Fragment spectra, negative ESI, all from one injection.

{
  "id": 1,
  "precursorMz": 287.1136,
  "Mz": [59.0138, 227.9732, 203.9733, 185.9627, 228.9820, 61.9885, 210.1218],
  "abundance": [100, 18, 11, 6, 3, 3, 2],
  "ion": ["C2H3O2-", "", "", "", "", "", ""]
}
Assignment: Composition C13H19O7-; not identified further. This scan alone may not settle the call. The spectrum may be mixed. It comes off at 1577 s. Energy setting: 30.

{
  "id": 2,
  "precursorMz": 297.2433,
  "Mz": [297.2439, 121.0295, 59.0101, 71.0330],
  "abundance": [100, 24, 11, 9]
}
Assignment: Composition C18H33O3-; not identified further. The spectrum may be mixed. It comes off at 1576 s. Energy setting: 30.

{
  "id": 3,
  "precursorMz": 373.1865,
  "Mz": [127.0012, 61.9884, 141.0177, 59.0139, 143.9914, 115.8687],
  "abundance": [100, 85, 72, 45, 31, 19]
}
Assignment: Ion formula probably C18H29O8-. This scan alone may not settle the call. Some main peaks are unassigned, so the spectrum may be mixed. The spectrum may be mixed. It comes off at 1576 s. Energy setting: 30.

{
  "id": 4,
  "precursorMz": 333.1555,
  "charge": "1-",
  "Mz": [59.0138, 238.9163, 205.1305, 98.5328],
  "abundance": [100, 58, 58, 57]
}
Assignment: Ion formula probably C15H25O8-. This scan alone may not settle the call. It comes off at 1575 s. Energy setting: 30.

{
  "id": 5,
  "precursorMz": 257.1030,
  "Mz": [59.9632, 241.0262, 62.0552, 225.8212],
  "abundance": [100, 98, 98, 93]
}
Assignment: Ion formula probably C12H17O6-. This scan alone may not settle the call. The spectrum may be mixed. It comes off at 1576 s. Energy setting: 30.

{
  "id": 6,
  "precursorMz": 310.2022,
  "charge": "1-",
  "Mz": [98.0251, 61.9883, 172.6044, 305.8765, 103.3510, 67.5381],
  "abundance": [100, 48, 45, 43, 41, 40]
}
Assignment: Ion formula probably C17H28NO4-. This scan alone may not settle the call. Some main peaks are unassigned, so the spectrum may be mixed. It comes off at 1576 s. Energy setting: 30.

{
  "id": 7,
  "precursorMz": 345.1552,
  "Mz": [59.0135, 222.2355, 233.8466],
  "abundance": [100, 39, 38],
  "ion": ["C2H3O2-", "", ""]
}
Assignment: Ion formula probably C16H25O8-. The spectrum may be mixed. It comes off at 1576 s. Energy setting: 30.

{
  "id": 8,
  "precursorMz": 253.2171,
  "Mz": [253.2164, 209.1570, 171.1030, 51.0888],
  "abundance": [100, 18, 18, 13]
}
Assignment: Ion formula probably C16H29O2-. This scan alone may not settle the call. It comes off at 1575 s. Energy setting: 30.

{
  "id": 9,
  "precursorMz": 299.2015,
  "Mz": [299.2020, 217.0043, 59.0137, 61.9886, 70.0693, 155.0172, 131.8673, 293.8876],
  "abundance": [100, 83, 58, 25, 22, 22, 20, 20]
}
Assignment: Ion formula probably C20H27O2-. This scan alone may not settle the call. The spectrum may be mixed. It comes off at 1574 s. Energy setting: 30.

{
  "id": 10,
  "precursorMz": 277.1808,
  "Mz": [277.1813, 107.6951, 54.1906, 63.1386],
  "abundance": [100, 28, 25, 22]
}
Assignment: Ion formula probably C17H25O3-. This scan alone may not settle the call. The spectrum may be mixed. It comes off at 1577 s. Energy setting: 30.

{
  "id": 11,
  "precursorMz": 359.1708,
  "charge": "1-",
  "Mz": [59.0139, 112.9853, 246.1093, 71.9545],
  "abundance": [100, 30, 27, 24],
  "ion": ["C2H3O2-", "", "", ""]
}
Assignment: Ion formula probably C17H27O8-. The spectrum may be mixed. It comes off at 1577 s. Energy setting: 30.

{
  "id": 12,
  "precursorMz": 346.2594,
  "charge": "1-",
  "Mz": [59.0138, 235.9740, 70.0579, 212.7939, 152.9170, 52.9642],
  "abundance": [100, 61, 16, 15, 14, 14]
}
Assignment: Ion formula probably C18H36NO5-. Some main peaks are unassigned, so the spectrum may be mixed. It comes off at 1577 s. Energy setting: 30.

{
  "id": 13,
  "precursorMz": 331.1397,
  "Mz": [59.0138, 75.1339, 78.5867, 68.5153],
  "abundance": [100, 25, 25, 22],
  "ion": ["C2H3O2-", "", "", ""]
}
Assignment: Composition C15H23O8-; not identified further. This scan alone may not settle the call. It comes off at 1576 s. Energy setting: 30.

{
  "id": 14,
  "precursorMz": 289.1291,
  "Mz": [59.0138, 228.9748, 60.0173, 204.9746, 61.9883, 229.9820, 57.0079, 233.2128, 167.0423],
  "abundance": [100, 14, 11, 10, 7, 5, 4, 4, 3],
  "ion": ["C2H3O2-", "", "", "", "", "", "", "", ""]
}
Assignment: Ion formula probably C13H21O7-. This scan alone may not settle the call. The spectrum may be mixed. It comes off at 1576 s. Energy setting: 30.

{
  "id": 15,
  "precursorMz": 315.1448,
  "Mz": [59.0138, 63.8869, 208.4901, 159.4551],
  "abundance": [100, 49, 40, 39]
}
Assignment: Ion formula probably C15H23O7-. This scan alone may not settle the call. Some main peaks are unassigned, so the spectrum may be mixed. It comes off at 1576 s. Energy setting: 30.

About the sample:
Source: Caenorhabditis elegans
Mass spectrometer: Thermo Orbitrap ID-X Tribrid
Time: day 1 adult
Genotype: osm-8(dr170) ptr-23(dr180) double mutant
Material: whole worms (day 1 adults)
Method: negative mode lipidomics, C18
Medium: NGM plates with OP50, 51 mM NaCl
Run details: sample source: C.Elegans tissue
Title: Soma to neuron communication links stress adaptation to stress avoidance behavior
